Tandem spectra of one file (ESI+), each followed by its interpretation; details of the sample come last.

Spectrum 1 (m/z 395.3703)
strong (>30%): 395.3711 [precursor] 173.1341 [C13H17+] 159.1184 [C12H15+] 147.1184 [C11H15+] 145.1027 [C11H13+] 133.1022 [C10H13+] 131.0879
medium (5-30%): 213.1657 [C16H21+] 199.1494 [C15H19+] 185.1331 [C14H17+] 161.1334 [C12H17+] 160.1208 157.1015 [C12H13+] 135.1189 119.0867 [C9H11+] 117.0712 [C9H9+] 109.1030 [C8H13+] 107.0867 [C8H11+] 105.0712 [C8H9+] 95.0867 [C7H11+] 93.0707 [C7H9+] 81.0709 [C6H9+]
What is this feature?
Likely formula C29H50O2 ([M+H-2H2O]+, ion C29H47+). Observed at 7.8 min.

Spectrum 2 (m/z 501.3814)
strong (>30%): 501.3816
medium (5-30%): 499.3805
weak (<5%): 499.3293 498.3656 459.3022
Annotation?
Ion formula probably C26H54NaO7+. This ion alone may not settle the call. Observed at 7.8 min.

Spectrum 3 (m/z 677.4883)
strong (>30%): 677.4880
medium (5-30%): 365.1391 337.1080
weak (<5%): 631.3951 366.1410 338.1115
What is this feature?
Ion formula probably C34H70NaO11+. This ion alone may not settle the call. Observed at 7.8 min.

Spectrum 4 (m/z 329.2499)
strong (>30%): 327.3836 161.1349 149.0613 [C9H9O2+] 145.1024 [C11H13+] 131.0872 [C10H11+] 119.0860 [C9H11+] 105.0706 [C8H9+] 105.0336 [C7H5O+] 93.0711 [C7H9+]
medium (5-30%): 329.2530 326.3779 187.1495 [C14H19+] 173.1346 159.1185 [C12H15+] 147.1166 [C11H15+] 143.0854 [C11H11+] 135.1173 [C10H15+] 133.1013 [C10H13+] 121.1029 [C9H13+] 117.0698 [C9H9+] 107.0851 [C8H11+] 81.0715 [C6H9+]
What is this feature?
Likely formula C22H32O2 ([M+H]+, ion C22H33O2+). A better scan would help confirm this. Observed at 8.0 min.

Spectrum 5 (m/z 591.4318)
strong (>30%): 412.3687 411.3653 [C29H47O+]
medium (5-30%): 589.4337
weak (<5%): 429.3762 [C29H49O2+] 413.3731
Identity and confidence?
Ion formula probably C35H59O7+. A better scan would help confirm this. Observed at 8.0 min.
Structure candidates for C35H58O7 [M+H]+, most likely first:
  CCC(CCC(C)C1CCC2C3C(=O)C=C4CC(OC5OC(CO)C(O)C(O)C5O)CCC4(C)C3CCC12C)C(C)C 0.18
  not listed 0.82

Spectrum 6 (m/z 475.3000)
strong (>30%): 363.1746 [C20H28O4P+] 307.1109 [C16H20O4P+] 251.0481
medium (5-30%): 473.3368 472.3409 419.2343 [C24H36O4P+] 364.1761 308.1145 252.0517 213.0029 203.0178 185.0087 157.0126 139.0019
weak (<5%): 420.2409 365.1851 [C20H30O4P+] 325.1204 309.1212 269.0578 149.1300 147.1172 [C11H15+] 145.0949
Identity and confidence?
Likely formula C28H43O4P ([M+H]+, ion C28H44O4P+). Observed at 8.1 min.
Structure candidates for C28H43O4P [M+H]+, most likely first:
  bis(2,4-ditert-butylphenyl) hydrogen phosphate, CC(C)(C)c1ccc(OP(=O)(O)Oc2ccc(C(C)(C)C)cc2C(C)(C)C)c(C(C)(C)C)c1 0.30
  bis(2,6-ditert-butylphenyl) hydrogen phosphate, CC(C)(C)c1cccc(C(C)(C)C)c1OP(=O)(O)Oc1c(C(C)(C)C)cccc1C(C)(C)C 0.07
  CC(C)(C)CC(C)(C)c1ccc(OP(=O)(O)Oc2ccc(C(C)(C)CC(C)(C)C)cc2)cc1 0.04
  bis(3,5-ditert-butylphenyl) hydrogen phosphate, CC(C)(C)c1cc(OP(=O)(O)Oc2cc(C(C)(C)C)cc(C(C)(C)C)c2)cc(C(C)(C)C)c1 0.03
  not listed 0.56

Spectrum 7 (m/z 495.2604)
strong (>30%): 365.1960 [C20H29O6+]
medium (5-30%): 495.2565 [precursor] 493.3388 442.2175 441.2112 [C22H33O9+] 394.1871 393.1916 [C21H29O7+] 366.2046 364.1744 363.1770 [C20H27O6+] 309.1323 [C16H21O6+] 307.1115 251.0463 233.0775 133.0858 [C6H13O3+]
weak (<5%): 385.1533 [C18H25O9+] 337.2043 [C19H29O5+] 283.1801 205.0303 109.1017 [C8H13+] 89.0592 [C4H9O2+]
Annotation?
Ion formula probably C26H39O9+. The call may need more than this one scan. Observed at 8.1 min.

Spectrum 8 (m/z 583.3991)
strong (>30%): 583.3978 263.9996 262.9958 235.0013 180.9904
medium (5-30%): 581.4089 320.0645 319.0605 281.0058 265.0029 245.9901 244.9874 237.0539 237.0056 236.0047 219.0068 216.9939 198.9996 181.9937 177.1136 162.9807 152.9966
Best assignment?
Ranked ion formulas (unconfirmed): C29H60O9P+ 0.20. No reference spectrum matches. Observed at 8.2 min.

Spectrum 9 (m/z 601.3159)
strong (>30%): 601.3161 [precursor] 315.0986
medium (5-30%): 545.2519 [C24H43NaO10P+] 527.2422 [C24H41NaO9P+] 499.2476 471.1778 [C20H33NaO9P+] 259.0354 179.0689
weak (<5%): 546.2573 528.2461 501.2624 500.2494 472.1820 445.1997 443.1855 427.1888 [C19H33NaO7P+] 397.1042 316.1026 260.0391 215.0450 197.0793 177.0293 [C4H11NaO4P+]
What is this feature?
Likely formula C28H51O10P ([M+Na]+, ion C28H51NaO10P+). A better scan would help confirm this. Observed at 8.2 min.

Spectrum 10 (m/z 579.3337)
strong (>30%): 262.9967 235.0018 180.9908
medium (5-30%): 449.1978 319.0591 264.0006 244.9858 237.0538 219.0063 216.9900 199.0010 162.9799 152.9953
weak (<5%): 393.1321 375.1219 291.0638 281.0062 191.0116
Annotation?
Ion formula probably C28H52O10P+. A better scan would help confirm this. Observed at 8.2 min.

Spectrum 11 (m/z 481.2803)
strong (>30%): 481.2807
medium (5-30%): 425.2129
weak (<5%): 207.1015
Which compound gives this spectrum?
Ion formula probably C32H37N2O2+. A better scan would help confirm this. Observed at 8.3 min.

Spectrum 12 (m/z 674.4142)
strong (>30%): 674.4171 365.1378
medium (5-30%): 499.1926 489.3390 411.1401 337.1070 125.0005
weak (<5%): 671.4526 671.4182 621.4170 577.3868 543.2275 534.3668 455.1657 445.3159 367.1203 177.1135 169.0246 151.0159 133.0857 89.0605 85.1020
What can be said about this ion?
By mass alone: 89.0605 C4H9O2+, 85.1020 C6H13+. No formula scored well. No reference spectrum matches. Observed at 8.3 min.

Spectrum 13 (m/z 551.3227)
strong (>30%): 551.3234 [precursor]
medium (5-30%): 477.2474 [C30H34FO4+] 449.2545
weak (<5%): 549.3090 496.2671 495.2564 493.2520 [C29H34FN2O4+] 478.2543 455.1657 452.2701 451.2734 450.2514 439.1910 421.1866 415.1882 393.1977 [C24H26FN2O2+] 275.0893 [C19H12FO+] 177.1110 169.0250 [C6H5N2O4+] 165.1305 [C8H18FO2+] 125.0021 89.0613
Which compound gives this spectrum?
Ion formula probably C33H44FN2O4+. A better scan would help confirm this. Observed at 8.5 min.
Structure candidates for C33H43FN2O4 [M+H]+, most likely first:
  Cc1nc2c(cc(C3CCC(C)(C)CC3)n2C)c(-c2cc(F)c3c(c2C)CCCO3)c1C(OC(C)(C)C)C(=O)O 0.27
  not listed 0.73

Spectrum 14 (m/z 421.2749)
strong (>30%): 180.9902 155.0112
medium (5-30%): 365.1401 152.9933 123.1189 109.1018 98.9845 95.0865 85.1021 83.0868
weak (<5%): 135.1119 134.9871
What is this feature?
By mass alone: 109.1018 C8H13+, 95.0865 C7H11+, 85.1021 C6H13+, 83.0868 C6H11+. No formula scored well. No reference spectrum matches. Observed at 8.5 min.

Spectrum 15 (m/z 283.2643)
strong (>30%): 191.1800 177.1643 149.1319 [C11H17+] 139.1118 [C9H15O+] 135.1172 [C10H15+] 121.1014 [C9H13+] 116.1078 109.1014 [C8H13+] 107.0873 [C8H11+] 102.0912 97.1012 [C7H13+] 97.0652 [C6H9O+] 95.0854 [C7H11+] 93.0705 [C7H9+] 88.0756 83.0848 [C6H11+] 81.0702 [C6H9+]
medium (5-30%): 172.1671 153.1284 [C10H17O+] 111.0833 85.0666 [C5H9O+] 67.0550 [C5H7+]
Best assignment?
Ion formula probably C18H35O2+. Observed at 8.5 min.

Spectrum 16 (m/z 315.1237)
strong (>30%): 149.0604 [C9H9O2+] 105.0342 [C7H5O+]
medium (5-30%): 150.0635
weak (<5%): 106.0361
Best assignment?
Likely Diethylene glycol dibenzoate, O=C(OCCOCCOC(=O)c1ccccc1)c1ccccc1 or a close isomer (C18H18O5, [M+H]+). Observed at 8.6 min.
Structure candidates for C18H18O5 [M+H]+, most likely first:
  Diethylene glycol dibenzoate, O=C(OCCOCCOC(=O)c1ccccc1)c1ccccc1 0.42
  not listed 0.58

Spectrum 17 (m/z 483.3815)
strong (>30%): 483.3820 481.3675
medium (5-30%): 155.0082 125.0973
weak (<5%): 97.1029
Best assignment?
The ion is C30H52NaO3+. A better scan would help confirm this. Observed at 8.6 min.

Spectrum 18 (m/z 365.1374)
strong (>30%): 365.1374 [precursor]
medium (5-30%): 243.1039 [C15H15O3+] 213.1619 199.1470 173.1328 161.1326 159.1177 [C12H15+] 157.1009 [C12H13+] 147.1174 [C11H15+] 145.1022 [C11H13+] 135.1167 [C10H15+] 133.1010 [C10H13+] 131.0856 [C10H11+] 109.1005 [C8H13+] 107.0858 [C8H11+] 105.0710 [C8H9+] 95.0848 [C7H11+] 81.0710 [C6H9+]
weak (<5%): 149.0243 [C8H5O3+] 117.0702 [C9H9+] 93.0706 [C7H9+] 91.0560 [C7H7+]
What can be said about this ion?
Ion formula probably C22H21O5+. Observed at 8.8 min.

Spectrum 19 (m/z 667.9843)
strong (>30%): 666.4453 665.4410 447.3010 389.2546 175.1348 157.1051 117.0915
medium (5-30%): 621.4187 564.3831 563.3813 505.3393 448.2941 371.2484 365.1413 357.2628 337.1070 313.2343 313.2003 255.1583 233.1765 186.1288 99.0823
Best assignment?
By mass alone: 99.0823 C6H11O+. No formula scored well. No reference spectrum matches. Observed at 8.8 min.

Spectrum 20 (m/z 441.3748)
strong (>30%): 441.3734 [precursor]
medium (5-30%): 438.3460 287.2345 [C20H31O+]
weak (<5%): 439.3477 423.3624 [C30H47O+] 288.2398 269.2230 250.2551 235.1662 233.1887 [C16H25O+] 233.0804 215.1810 [C16H23+] 191.1768 189.1639 [C14H21+] 177.1645 [C13H21+] 161.1312 [C12H17+] 149.1304 149.0954 [C10H13O+] 147.1149 135.1177 [C10H15+] 121.1006 [C9H13+] 109.1012 [C8H13+]
What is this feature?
[M+H]+ of C30H48O2; a weak lead is 11-oxo-alpha-amyrin, CC1CCC2(C)CCC3(C)C(=CC(=O)C4C5(C)CCC(O)C(C)(C)C5CCC43C)C2C1C or something close to it. Observed at 8.9 min.
Structure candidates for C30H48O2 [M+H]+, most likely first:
  11-oxo-alpha-amyrin, CC1CCC2(C)CCC3(C)C(=CC(=O)C4C5(C)CCC(O)C(C)(C)C5CCC43C)C2C1C 0.17
  11-oxo-beta-amyrin, CC1(C)CCC2(C)CCC3(C)C(=CC(=O)C4C5(C)CCC(O)C(C)(C)C5CCC43C)C2C1 0.11
  not listed 0.72

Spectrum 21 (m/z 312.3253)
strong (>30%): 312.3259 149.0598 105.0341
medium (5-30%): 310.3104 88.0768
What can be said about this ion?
The ion is C20H42NO+. A better scan would help confirm this. Some main peaks are unassigned, so the spectrum may be mixed. Observed at 8.9 min.

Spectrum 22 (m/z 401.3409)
strong (>30%): 401.3410 [precursor] 399.3052 383.3310 [C27H43O+]
medium (5-30%): 384.3427 365.3184 [C27H41+] 275.2371 [C19H31O+] 247.2428 [C18H31+] 175.1126 [C12H15O+] 171.1162 [C13H15+] 163.1479 [C12H19+] 161.0927 159.1181 [C12H15+] 157.1017 [C12H13+] 147.1182 [C11H15+] 135.1175 [C10H15+] 133.1025 [C10H13+] 123.1176 [C9H15+] 109.0996 107.0869 [C8H11+] 95.0860 [C7H11+] 81.0724
weak (<5%): 173.1297
What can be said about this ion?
Likely formula C27H44O2 ([M+H]+, ion C27H45O2+). A better scan would help confirm this. Observed at 9.0 min.
Structure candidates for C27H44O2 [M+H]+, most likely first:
  7-Oxocholesterol, CC(C)CCCC(C)C1CCC2C3C(=O)C=C4CC(O)CCC4(C)C3CCC12C 0.38
  CC(C)CCCC(C)C1CCC2C3C(=O)C=C4CCCC(O)C4(C)C3CCC12C 0.07
  alfacalcidol, C=C1C(=CC=C2CCCC3(C)C2CCC3C(C)CCCC(C)C)CC(O)CC1O 0.07
  CCCCCCCCC1CCC2C3C(=O)C=C4CC(O)CCC4(C)C3CCC12C 0.06
  not listed 0.42

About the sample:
Organism: Homo sapiens
MS platform: maXis
Preparation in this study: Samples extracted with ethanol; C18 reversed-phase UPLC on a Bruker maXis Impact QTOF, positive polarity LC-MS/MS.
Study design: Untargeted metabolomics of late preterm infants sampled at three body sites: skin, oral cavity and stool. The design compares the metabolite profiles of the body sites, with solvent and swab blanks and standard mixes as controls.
Method: C18 RP-UPLC maXis Impact positive mode
Clinical group: healthy late preterm infant
Material: feces
